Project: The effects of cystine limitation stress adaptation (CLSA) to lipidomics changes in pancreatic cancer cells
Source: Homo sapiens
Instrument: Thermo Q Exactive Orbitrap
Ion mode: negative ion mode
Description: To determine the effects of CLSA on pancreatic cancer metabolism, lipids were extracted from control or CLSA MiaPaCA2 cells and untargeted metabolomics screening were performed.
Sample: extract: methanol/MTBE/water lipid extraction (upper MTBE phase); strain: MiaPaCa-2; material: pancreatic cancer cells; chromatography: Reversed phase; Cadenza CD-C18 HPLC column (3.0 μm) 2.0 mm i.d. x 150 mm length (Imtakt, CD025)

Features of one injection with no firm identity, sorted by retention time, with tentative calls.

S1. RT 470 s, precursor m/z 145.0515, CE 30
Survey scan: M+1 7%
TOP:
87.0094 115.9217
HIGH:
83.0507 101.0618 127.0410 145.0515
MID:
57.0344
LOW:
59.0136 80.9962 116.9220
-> Ion formula probably C6H9O4-. Confidence 0.90.
Peaks:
m/z 145.0515 C6H9O4- (precursor)
m/z 127.0410 C6H7O3- loss of H2O
m/z 101.0618 C5H9O2- loss of CO2
m/z 87.0094 C3H3O3- loss of C3H6O
m/z 83.0507 C5H7O- loss of CH2O3
m/z 57.0344 C3H5O- loss of C3H4O3

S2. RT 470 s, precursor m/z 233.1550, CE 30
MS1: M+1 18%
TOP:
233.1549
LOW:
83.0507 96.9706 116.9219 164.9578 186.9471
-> Ion formula probably C15H21O2-. This scan alone may not settle the call.

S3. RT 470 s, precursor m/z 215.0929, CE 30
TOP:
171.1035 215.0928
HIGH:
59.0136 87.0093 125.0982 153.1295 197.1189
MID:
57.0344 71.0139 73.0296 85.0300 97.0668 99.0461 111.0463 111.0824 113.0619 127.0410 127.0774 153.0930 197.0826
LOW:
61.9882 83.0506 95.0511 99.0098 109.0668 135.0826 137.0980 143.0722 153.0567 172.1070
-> Ion formula probably C10H15O5-. Confidence 0.84. The spectrum may be mixed.
Peaks:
m/z 215.0928 C10H15O5- (precursor)
m/z 197.0826 C10H13O4- loss of H2O
m/z 171.1035 C9H15O3- loss of CO2
m/z 153.0930 C9H13O2- loss of CH2O3
m/z 143.0722 C7H11O3- loss of C3H4O2
m/z 137.0980 C9H13O- loss of CH2O4
m/z 135.0826 C9H11O- loss of CH4O4
m/z 127.0774 C7H11O2- loss of C3H4O3
m/z 127.0410 C6H7O3- loss of C4H8O2
m/z 125.0982 C8H13O- loss of C2H2O4
m/z 113.0619 C6H9O2- loss of C4H6O3
m/z 111.0824 C7H11O- loss of C3H4O4
m/z 99.0461 C5H7O2- loss of C5H8O3
m/z 97.0668 C6H9O- loss of C4H6O4
m/z 87.0093 C3H3O3- loss of C7H12O2
m/z 85.0300 C4H5O2- loss of C6H10O3
m/z 73.0296 C3H5O2- loss of C7H10O3
m/z 71.0139 C3H3O2- loss of C7H12O3
m/z 59.0136 C2H3O2- loss of C8H12O3
m/z 57.0344 C3H5O- loss of C7H10O4

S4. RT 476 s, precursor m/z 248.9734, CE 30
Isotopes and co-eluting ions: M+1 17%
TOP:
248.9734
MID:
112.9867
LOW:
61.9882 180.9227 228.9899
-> Reads as inorganic or metal-containing ion. Confidence 0.65.

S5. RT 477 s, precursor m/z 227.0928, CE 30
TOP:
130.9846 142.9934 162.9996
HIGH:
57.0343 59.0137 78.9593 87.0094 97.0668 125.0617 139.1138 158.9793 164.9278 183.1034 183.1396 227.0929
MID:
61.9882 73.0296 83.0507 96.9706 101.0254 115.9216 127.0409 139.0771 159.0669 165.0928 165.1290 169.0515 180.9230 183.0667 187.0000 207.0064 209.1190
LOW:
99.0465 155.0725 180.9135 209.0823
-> Composition C11H15O5-; not identified further. This ion alone may not settle the call. The spectrum may be mixed.

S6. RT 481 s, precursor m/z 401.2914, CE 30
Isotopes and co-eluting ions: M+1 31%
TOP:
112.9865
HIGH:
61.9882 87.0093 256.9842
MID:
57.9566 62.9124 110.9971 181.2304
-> Ion formula probably C22H41O6-. This scan alone may not settle the call.

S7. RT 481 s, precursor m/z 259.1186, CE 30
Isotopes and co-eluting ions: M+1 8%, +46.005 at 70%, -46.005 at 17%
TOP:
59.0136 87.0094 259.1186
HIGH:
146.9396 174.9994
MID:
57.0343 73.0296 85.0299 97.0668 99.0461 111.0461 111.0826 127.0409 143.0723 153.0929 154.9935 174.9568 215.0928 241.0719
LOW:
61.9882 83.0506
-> Ion formula probably C12H19O6-. Confidence 0.82.
Peaks:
m/z 259.1186 C12H19O6- (precursor)
m/z 215.0928 C10H15O5- loss of C2H4O
m/z 153.0929 C9H13O2- loss of C3H6O4
m/z 143.0723 C7H11O3- loss of C5H8O3
m/z 127.0409 C6H7O3- loss of C6H12O3
m/z 111.0826 C7H11O- loss of C5H8O5
m/z 111.0461 C6H7O2- loss of C6H12O4
m/z 99.0461 C5H7O2- loss of C7H12O4
m/z 97.0668 C6H9O- loss of C6H10O5
m/z 87.0094 C3H3O3- loss of C9H16O3
m/z 85.0299 C4H5O2- loss of C8H14O4
m/z 73.0296 C3H5O2- loss of C9H14O4
m/z 59.0136 C2H3O2-
m/z 57.0343 C3H5O-

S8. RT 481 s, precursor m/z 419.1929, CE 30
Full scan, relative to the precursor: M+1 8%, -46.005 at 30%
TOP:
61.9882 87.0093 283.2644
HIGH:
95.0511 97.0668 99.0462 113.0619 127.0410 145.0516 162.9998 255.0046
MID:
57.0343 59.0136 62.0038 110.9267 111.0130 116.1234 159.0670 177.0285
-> Ion formula probably C19H31O10-. The call may need more than this one scan.
